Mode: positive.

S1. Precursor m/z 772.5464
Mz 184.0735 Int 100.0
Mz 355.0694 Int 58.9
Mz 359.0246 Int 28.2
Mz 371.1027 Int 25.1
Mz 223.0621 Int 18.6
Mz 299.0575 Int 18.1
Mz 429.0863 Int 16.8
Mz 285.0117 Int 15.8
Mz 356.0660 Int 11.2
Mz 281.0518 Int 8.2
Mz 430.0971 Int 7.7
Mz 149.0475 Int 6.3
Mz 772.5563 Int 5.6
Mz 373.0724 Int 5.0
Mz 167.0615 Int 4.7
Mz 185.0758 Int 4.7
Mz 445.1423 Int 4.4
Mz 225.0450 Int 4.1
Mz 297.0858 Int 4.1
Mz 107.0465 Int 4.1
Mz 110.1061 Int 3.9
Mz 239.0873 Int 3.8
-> Tentatively the lipid PC 34:3;O (C42H78NO9P, [M+H]+). It comes off at 10.2 min.

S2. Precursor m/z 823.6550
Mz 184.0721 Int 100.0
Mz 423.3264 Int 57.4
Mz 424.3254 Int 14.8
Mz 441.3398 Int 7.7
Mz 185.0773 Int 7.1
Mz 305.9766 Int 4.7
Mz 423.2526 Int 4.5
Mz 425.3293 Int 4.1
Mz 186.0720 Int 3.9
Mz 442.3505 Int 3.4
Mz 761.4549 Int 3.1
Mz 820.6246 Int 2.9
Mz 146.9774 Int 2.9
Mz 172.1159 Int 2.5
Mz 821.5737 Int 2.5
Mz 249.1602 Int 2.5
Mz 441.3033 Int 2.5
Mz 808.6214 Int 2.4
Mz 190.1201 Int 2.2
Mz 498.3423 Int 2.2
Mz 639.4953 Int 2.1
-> No confident formula. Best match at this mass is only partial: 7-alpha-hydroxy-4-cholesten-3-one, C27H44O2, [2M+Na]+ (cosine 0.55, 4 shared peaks). It comes off at 9.3 min.

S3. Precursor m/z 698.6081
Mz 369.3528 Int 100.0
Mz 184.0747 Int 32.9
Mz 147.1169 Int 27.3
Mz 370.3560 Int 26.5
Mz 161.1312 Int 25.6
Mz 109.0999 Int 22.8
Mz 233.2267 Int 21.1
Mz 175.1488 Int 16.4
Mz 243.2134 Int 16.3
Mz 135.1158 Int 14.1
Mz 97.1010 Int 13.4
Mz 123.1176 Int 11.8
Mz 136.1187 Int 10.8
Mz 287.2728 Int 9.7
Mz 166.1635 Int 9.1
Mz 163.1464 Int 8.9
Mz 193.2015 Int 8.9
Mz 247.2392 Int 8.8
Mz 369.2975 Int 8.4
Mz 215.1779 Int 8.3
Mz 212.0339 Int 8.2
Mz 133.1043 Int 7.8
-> Fragments with one fitting formula: 147.1169 C11H15+, 123.1176 C9H15+, 97.1010 C7H13+. Formula candidates: C45H80NO4+ 0.64. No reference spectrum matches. It comes off at 10.2 min.

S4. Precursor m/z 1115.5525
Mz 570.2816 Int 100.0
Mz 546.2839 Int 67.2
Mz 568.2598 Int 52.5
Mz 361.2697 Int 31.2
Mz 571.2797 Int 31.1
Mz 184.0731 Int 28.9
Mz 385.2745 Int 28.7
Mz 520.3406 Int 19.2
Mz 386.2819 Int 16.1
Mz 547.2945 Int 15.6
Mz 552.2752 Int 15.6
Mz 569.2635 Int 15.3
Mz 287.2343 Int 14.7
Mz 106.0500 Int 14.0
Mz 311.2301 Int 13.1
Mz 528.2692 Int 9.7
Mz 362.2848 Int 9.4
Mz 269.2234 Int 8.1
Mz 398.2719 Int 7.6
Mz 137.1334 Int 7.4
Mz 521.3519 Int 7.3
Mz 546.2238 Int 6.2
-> Fragments with one fitting formula: 137.1334 C10H17+, 106.0500 C3H8NO3+. No confident formula. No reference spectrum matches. It comes off at 6.4 min.

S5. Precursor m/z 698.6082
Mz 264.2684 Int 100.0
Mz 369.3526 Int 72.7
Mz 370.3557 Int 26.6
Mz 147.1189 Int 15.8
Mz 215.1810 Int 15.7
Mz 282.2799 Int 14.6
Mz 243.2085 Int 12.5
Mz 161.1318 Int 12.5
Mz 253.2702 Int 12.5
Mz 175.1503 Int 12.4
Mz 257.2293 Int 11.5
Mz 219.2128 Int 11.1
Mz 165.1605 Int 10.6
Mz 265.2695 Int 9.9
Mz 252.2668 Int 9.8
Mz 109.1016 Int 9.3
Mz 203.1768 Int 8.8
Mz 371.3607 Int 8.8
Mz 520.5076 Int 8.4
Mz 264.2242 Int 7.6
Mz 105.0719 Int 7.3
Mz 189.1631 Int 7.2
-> Tentative composition C45H80NO4+. Estimated probability 0.61. It comes off at 10.6 min.

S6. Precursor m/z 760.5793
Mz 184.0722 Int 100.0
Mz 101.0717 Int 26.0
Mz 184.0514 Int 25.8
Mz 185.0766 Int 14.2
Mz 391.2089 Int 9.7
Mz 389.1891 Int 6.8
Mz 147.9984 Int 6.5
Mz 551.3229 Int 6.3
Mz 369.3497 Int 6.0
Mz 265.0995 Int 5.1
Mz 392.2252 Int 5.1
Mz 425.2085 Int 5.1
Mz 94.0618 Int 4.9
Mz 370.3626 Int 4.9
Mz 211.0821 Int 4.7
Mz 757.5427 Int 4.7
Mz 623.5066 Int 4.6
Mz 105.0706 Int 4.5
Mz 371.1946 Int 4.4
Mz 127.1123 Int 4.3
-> Tentative composition C42H83NO8P+. Estimated probability 0.73. It comes off at 11.8 min.

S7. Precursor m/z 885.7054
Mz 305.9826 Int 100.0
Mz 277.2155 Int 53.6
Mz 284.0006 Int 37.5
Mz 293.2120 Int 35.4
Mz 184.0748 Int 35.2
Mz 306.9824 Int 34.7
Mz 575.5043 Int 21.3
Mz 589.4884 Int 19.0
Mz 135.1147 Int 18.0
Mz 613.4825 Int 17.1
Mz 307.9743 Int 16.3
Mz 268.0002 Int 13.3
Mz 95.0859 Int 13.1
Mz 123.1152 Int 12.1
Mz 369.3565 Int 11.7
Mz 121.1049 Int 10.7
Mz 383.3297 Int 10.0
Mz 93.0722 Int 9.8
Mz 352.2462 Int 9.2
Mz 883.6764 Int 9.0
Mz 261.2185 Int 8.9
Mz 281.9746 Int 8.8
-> Tentative composition C50H98N2O8P+. It comes off at 10.6 min.

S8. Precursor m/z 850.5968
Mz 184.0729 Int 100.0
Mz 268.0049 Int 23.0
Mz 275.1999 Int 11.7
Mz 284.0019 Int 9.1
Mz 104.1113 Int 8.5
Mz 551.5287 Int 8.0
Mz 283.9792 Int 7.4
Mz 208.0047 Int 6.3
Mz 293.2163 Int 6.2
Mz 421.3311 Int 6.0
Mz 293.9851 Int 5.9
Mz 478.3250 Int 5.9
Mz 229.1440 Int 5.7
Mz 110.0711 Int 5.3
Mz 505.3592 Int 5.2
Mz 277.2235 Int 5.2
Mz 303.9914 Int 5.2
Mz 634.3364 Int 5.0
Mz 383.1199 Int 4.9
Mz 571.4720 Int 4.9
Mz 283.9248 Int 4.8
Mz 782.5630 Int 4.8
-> Probably PC 40:6;O, C48H84NO9P, as [M+H]+. Estimated probability 0.76. It comes off at 9.3 min.

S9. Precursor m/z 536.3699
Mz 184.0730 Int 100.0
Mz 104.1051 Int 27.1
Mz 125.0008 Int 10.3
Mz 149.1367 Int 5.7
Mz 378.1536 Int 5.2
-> Tentatively the lipid LPC 19:1 (C27H54NO7P, [M+H]+). Estimated probability 0.53. It comes off at 7.2 min.

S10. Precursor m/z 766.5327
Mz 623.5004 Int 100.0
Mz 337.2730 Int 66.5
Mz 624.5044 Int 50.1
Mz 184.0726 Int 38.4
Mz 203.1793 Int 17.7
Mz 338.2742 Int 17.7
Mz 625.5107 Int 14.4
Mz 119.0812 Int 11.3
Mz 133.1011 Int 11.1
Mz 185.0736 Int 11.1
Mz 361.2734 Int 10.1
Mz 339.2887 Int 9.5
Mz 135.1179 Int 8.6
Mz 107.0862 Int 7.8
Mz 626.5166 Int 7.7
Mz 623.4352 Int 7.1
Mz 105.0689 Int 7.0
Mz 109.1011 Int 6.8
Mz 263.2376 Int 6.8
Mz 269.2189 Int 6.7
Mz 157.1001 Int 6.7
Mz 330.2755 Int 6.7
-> Tentative composition C43H77NO8P+. Estimated probability 0.89. It comes off at 9.5 min.

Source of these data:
Organism or sample type: Mus musculus
MS platform: maXis
Study design: Blood samples from antibiotic-treated mice were profiled by mass spectrometry.
Run details: method: maXis qTOF; material: blood
Study: Antibiotic Mice blood 2.11.19
Tags: antibiotics
